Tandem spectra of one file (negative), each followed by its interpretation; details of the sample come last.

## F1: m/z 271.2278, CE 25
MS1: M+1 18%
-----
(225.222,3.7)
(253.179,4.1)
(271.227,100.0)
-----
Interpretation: Ion formula probably C16H31O3-. This scan alone may not settle the call. Retention time: 6.3 min.

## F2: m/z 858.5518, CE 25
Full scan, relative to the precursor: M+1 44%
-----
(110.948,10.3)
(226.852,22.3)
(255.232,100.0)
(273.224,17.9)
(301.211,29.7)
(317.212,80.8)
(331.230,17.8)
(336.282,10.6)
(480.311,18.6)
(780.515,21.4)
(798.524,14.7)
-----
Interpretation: Tentatively the lipid PC 36:4;O2 (C44H80NO10P, [M+HCOO]-). Estimated probability 0.58. Retention time: 6.3 min.
Fragment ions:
- m/z 255.232 C16H31O2-
- m/z 317.212 C20H29O3-
- m/z 331.230 C24H29N-•
- m/z 480.311 C23H47NO7P-

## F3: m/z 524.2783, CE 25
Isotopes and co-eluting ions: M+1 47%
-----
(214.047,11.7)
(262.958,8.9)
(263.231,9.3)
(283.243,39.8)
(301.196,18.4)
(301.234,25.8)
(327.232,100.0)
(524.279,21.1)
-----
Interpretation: Likely formula C27H44NO7P ([M-H]-, ion C27H43NO7P-). Likely class: Glycerophospholipids. Estimated probability 0.94. Retention time: 6.4 min.
Fragment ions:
- m/z 283.243 C21H31-
- m/z 327.232 C22H31O2-
- m/z 524.279 precursor

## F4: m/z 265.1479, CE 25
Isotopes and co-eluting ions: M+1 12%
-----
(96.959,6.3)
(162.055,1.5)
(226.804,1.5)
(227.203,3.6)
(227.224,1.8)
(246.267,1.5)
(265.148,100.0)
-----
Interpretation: Composition C12H25O4S-; not identified further. This scan alone may not settle the call. Retention time: 6.4 min.

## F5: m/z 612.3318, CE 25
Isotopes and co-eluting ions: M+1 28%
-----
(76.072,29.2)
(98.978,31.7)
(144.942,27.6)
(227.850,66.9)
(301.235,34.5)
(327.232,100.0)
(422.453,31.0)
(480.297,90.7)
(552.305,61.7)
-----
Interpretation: Tentatively the lipid LPC 22:6 (C30H50NO7P, [M+HCOO]-). Retention time: 6.4 min.

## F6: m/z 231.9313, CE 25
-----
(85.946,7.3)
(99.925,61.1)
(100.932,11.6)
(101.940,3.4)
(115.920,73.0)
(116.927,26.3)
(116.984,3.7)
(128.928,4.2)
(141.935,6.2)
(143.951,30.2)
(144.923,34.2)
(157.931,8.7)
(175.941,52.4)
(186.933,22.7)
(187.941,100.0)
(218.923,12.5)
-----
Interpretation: Likely inorganic or metal-containing ion. Estimated probability 0.80. Retention time: 6.4 min.

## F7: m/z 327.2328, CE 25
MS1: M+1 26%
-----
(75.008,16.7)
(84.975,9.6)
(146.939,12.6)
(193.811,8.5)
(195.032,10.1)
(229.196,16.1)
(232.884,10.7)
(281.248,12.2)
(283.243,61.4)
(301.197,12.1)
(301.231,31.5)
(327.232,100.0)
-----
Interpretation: Ion formula probably C22H31O2-. May be an in-source fragment. Retention time: 6.4 min.

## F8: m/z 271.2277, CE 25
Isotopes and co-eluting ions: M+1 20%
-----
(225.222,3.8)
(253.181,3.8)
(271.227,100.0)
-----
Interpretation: Composition C16H31O3-; not identified further. This scan alone may not settle the call. Estimated probability 0.94. Retention time: 6.4 min.
Fragment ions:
- m/z 225.222 C15H29O-
- m/z 271.227 precursor

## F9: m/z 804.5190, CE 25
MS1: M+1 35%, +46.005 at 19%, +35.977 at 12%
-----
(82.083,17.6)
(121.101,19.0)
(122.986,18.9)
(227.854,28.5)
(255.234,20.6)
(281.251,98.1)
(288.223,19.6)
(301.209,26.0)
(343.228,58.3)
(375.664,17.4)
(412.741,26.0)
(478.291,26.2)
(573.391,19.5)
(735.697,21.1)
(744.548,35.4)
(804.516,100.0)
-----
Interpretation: Ion formula probably C45H75NO9P-. Retention time: 6.4 min.

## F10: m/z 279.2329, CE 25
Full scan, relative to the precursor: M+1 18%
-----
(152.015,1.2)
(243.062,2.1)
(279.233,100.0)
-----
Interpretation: Ion formula probably C18H31O2-. This scan alone may not settle the call. Retention time: 6.4 min.

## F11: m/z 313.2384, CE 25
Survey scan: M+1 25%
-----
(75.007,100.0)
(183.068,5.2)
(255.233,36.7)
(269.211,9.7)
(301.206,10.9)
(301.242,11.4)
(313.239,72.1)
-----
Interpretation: Likely formula C18H34O4 ([M-H]-, ion C18H33O4-). Retention time: 6.4 min.

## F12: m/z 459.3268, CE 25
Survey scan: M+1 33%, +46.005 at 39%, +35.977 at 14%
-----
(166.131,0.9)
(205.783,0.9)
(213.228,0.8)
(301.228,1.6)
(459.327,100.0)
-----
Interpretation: Ion formula probably C32H43O2-. This ion alone may not settle the call. Retention time: 6.5 min.

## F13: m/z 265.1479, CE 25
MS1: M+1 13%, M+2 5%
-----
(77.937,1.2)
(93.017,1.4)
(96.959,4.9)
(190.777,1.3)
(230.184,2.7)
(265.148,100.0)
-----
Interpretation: Ion formula probably C12H25O4S-. Retention time: 6.5 min.

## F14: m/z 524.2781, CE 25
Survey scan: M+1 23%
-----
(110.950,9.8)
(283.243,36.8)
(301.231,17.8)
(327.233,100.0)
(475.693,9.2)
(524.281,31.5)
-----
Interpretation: Tentatively the lipid LPE 22:6 (C27H44NO7P, [M-H]-). Estimated probability 0.51. Retention time: 6.5 min.
Fragment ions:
- m/z 283.243 C21H31-
- m/z 327.233 C22H31O2-
- m/z 524.281 precursor

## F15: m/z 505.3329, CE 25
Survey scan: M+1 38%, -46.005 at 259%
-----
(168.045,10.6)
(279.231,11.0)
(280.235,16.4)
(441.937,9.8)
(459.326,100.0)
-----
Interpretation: Ion formula probably C33H45O4-. This scan alone may not settle the call. Estimated probability 0.86. Retention time: 6.5 min.
Fragment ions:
- m/z 459.326 C32H43O2-

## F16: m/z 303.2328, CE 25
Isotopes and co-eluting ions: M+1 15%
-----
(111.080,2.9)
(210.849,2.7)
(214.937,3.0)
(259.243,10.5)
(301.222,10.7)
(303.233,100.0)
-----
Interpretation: Composition C20H31O2-; not identified further. May be an in-source fragment. Retention time: 6.5 min.

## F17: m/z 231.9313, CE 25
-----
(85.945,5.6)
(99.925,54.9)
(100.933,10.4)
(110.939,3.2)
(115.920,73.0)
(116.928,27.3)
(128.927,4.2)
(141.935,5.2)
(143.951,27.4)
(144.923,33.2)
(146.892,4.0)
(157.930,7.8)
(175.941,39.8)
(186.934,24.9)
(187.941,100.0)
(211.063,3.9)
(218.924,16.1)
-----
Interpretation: Likely inorganic or metal-containing ion. Estimated probability 0.80. Retention time: 6.5 min.

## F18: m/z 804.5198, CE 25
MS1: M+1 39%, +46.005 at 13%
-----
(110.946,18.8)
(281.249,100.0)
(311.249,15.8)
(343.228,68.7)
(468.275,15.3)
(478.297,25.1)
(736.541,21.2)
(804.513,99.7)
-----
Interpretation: Probably PE 40:7;O, C45H76NO9P, as [M-H]-. Estimated probability 0.88. Retention time: 6.6 min.
Fragment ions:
- m/z 281.249 C18H33O2-
- m/z 343.228 C22H31O3-
- m/z 468.275 C28H38NO5-
- m/z 478.297 C30H40NO4-
- m/z 804.513 precursor

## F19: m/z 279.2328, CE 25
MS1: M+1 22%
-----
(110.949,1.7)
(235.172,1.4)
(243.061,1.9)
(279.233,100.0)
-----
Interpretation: Ion formula probably C18H31O2-. May be an in-source fragment. Retention time: 6.6 min.

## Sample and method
MS platform: Thermo Q Exactive Plus Orbitrap
Run type: pooled QC
Method: negative mode, reversed phase C18
Sample: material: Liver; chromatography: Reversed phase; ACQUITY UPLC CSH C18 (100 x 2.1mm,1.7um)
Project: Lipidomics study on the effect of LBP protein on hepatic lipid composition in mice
